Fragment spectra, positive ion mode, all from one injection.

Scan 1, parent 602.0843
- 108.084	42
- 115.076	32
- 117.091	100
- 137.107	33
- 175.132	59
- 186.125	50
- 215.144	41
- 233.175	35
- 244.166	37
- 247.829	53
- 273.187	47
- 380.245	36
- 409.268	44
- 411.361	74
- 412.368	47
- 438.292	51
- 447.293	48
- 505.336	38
Fragments with one fitting formula: 137.107 C8H13N2+, 117.091 C6H13O2+, 115.076 C6H11O2+. Eluted at 539 s.

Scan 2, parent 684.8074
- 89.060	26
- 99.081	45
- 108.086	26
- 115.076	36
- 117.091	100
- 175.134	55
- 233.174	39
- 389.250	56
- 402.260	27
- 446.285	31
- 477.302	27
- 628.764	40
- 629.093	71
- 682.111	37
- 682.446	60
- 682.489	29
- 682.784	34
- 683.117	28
Fragments with one fitting formula: 117.091 C6H13O2+, 99.081 C6H11O+, 89.060 C4H9O2+. Possible markers: 89.060 (polyethylene glycol unit). Eluted at 548 s.

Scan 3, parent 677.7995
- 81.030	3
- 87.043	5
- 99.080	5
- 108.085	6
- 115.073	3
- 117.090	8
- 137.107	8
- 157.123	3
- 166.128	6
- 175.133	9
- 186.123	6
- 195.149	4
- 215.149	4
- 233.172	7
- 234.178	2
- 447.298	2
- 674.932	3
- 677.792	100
Fragments with one fitting formula: 157.123 C9H17O2+, 137.107 C8H13N2+, 99.080 C6H11O+, 87.043 C4H7O2+. Eluted at 550 s.

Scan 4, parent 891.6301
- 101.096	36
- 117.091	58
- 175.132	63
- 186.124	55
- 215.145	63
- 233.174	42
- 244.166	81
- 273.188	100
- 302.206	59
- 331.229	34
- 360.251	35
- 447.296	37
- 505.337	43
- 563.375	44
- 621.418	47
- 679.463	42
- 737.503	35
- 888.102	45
Fragments with one fitting formula: 117.091 C6H13O2+, 101.096 C6H13O+. Eluted at 539 s.

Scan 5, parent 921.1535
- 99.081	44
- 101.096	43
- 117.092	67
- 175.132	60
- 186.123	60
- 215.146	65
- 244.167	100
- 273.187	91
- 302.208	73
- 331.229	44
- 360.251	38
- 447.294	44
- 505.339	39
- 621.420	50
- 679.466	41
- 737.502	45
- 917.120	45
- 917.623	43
Fragments with one fitting formula: 101.096 C6H13O+, 99.081 C6H11O+. Eluted at 551 s.

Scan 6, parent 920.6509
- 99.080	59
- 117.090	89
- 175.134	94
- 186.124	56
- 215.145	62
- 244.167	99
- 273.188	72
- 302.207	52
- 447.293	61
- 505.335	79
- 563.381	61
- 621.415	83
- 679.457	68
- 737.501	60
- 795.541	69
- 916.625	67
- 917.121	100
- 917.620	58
Fragments with one fitting formula: 99.080 C6H11O+. Eluted at 550 s.

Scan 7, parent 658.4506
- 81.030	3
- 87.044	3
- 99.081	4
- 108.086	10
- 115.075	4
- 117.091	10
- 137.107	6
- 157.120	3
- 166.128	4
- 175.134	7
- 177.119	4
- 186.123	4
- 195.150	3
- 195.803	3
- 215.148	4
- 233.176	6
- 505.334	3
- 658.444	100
Fragments with one fitting formula: 137.107 C8H13N2+, 117.091 C6H13O2+, 115.075 C6H11O2+, 99.081 C6H11O+, 87.044 C4H7O2+. Eluted at 540 s.

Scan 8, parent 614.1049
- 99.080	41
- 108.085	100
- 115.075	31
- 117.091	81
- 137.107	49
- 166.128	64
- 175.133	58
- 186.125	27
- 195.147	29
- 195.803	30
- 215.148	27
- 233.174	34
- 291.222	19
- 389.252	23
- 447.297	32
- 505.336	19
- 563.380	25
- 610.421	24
Fragments with one fitting formula: 137.107 C8H13N2+, 117.091 C6H13O2+, 115.075 C6H11O2+, 99.080 C6H11O+. Eluted at 548 s.

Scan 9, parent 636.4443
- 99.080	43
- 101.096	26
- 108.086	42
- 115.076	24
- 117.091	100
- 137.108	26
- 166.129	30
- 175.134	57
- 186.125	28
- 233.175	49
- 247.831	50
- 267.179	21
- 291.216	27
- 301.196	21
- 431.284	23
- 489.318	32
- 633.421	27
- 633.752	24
Fragments with one fitting formula: 137.108 C8H13N2+, 117.091 C6H13O2+, 115.076 C6H11O2+, 99.080 C6H11O+. Eluted at 544 s.

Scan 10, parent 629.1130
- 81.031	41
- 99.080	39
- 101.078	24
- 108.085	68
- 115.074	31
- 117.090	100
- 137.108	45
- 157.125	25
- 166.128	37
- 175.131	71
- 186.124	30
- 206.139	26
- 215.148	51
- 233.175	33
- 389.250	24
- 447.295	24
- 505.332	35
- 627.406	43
Fragments with one fitting formula: 137.108 C8H13N2+, 99.080 C6H11O+. Eluted at 545 s.

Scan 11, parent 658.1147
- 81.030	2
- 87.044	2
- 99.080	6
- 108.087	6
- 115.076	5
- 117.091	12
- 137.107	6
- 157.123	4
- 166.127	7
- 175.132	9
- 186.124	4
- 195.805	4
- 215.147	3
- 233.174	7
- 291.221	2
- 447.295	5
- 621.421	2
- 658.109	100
Fragments with one fitting formula: 137.107 C8H13N2+, 117.091 C6H13O2+, 115.076 C6H11O2+, 99.080 C6H11O+, 87.044 C4H7O2+. Eluted at 541 s.

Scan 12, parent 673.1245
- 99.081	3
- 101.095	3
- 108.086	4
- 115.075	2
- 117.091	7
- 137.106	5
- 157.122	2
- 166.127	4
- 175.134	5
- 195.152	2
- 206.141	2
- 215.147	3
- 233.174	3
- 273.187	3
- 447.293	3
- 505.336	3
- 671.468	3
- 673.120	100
Fragments with one fitting formula: 157.122 C9H17O2+, 137.106 C8H13N2+, 117.091 C6H13O2+. Eluted at 539 s.

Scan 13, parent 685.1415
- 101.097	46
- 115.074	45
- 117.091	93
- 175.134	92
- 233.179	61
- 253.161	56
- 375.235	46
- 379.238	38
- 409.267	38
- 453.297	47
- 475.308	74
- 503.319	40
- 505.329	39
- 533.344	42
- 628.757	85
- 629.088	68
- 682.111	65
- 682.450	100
Fragments with one fitting formula: 117.091 C6H13O2+, 101.097 C6H13O+. Eluted at 550 s.

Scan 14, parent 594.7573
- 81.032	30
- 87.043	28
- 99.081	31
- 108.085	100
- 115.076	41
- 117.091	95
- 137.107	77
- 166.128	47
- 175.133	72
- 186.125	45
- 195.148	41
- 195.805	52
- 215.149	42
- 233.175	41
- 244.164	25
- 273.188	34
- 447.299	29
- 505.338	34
Fragments with one fitting formula: 137.107 C8H13N2+, 117.091 C6H13O2+, 99.081 C6H11O+, 87.043 C4H7O2+. Eluted at 542 s.

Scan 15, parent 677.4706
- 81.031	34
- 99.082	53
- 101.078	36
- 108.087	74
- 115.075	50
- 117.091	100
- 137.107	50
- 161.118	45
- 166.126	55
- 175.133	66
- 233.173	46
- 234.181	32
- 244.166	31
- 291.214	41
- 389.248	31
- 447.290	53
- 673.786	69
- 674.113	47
Fragments with one fitting formula: 161.118 C8H17O3+, 137.107 C8H13N2+, 117.091 C6H13O2+. Eluted at 547 s.

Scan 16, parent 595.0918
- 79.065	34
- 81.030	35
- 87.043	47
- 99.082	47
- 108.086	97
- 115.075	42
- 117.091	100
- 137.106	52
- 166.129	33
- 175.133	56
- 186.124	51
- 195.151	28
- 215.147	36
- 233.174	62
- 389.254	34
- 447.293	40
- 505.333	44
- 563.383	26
Fragments with one fitting formula: 117.091 C6H13O2+, 115.075 C6H11O2+, 87.043 C4H7O2+. Eluted at 540 s.

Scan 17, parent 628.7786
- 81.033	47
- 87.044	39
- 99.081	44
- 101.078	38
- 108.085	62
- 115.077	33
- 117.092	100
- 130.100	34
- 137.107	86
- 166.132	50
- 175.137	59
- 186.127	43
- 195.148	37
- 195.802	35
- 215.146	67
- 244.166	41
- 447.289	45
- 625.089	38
Fragments with one fitting formula: 137.107 C8H13N2+, 87.044 C4H7O2+. Eluted at 544 s.

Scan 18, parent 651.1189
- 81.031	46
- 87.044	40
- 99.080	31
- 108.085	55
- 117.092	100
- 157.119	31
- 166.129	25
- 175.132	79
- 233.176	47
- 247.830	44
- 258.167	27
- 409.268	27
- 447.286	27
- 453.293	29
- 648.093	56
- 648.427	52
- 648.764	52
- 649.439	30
Fragments with one fitting formula: 99.080 C6H11O+, 87.044 C4H7O2+. Eluted at 542 s.

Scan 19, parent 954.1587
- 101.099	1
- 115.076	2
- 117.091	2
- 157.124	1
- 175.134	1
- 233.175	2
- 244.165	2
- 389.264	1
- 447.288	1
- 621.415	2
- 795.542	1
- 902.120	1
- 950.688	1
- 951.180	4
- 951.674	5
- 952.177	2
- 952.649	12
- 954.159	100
Fragments with one fitting formula: 117.091 C6H13O2+, 115.076 C6H11O2+. Eluted at 546 s.

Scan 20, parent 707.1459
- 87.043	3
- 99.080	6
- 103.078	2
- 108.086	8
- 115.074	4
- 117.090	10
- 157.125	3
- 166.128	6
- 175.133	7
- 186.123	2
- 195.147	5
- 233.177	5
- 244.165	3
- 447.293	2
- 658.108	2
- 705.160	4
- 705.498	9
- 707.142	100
Fragments with one fitting formula: 99.080 C6H11O+. Eluted at 545 s.

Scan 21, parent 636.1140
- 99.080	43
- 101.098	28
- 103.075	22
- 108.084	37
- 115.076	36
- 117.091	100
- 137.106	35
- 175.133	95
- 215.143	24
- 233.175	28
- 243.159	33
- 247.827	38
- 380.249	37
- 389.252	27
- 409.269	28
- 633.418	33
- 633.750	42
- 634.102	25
Fragments with one fitting formula: 117.091 C6H13O2+, 103.075 C5H11O2+, 99.080 C6H11O+. Eluted at 542 s.

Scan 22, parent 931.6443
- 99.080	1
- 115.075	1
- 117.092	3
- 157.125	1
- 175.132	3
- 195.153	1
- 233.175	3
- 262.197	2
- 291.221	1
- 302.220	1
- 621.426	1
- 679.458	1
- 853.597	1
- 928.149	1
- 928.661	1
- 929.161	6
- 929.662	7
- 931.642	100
Neutral losses: C6H6 to 853.597. Fragments with one fitting formula: 115.075 C6H11O2+, 99.080 C6H11O+. Eluted at 549 s.

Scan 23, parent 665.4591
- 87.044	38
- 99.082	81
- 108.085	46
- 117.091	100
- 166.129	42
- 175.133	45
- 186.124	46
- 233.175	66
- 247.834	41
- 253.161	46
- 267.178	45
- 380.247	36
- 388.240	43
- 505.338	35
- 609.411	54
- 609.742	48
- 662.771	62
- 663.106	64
Fragments with one fitting formula: 117.091 C6H13O2+, 87.044 C4H7O2+. Eluted at 541 s.

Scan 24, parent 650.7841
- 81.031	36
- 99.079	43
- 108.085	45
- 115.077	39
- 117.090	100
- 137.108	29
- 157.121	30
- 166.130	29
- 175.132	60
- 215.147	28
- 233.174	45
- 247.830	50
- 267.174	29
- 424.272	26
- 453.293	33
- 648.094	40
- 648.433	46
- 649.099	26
Fragments with one fitting formula: 137.108 C8H13N2+. Eluted at 543 s.

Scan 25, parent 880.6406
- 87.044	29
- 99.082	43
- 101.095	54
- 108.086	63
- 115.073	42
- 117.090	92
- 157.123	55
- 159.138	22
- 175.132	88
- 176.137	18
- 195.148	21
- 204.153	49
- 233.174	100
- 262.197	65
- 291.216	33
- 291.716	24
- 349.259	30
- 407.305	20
Fragments with one fitting formula: 159.138 C9H19O2+, 87.044 C4H7O2+. Eluted at 541 s.
